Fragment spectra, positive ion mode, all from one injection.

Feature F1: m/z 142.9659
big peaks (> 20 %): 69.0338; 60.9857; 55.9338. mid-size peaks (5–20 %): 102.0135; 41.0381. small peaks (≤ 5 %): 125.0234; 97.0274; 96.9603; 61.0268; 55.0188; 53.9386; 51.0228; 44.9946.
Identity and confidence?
Ion formula probably C3H5Cl2O2+. Some main peaks are unassigned, so the spectrum may be mixed. Elutes at 0.8 min.

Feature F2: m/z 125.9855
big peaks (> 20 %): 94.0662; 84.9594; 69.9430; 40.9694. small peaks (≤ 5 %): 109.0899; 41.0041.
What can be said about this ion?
Reads as inorganic or metal-containing ion. Estimated probability 0.80. Elutes at 0.8 min.

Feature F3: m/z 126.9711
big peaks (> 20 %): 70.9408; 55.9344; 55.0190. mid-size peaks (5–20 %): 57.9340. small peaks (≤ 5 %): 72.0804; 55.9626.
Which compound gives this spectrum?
Reads as inorganic or metal-containing ion. Estimated probability 0.80. Elutes at 0.8 min.

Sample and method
Species: Aspergillus section Flavi
Instrument: Agilent Quadrupole Time-of-Flight LC/MS
Study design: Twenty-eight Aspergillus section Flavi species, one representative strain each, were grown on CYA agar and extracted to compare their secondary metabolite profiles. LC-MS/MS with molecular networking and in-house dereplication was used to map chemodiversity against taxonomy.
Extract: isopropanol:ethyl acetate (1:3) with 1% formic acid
Time: 7 days
Material: agar culture plugs
Medium: Czapek yeast agar (CYA)
Dataset: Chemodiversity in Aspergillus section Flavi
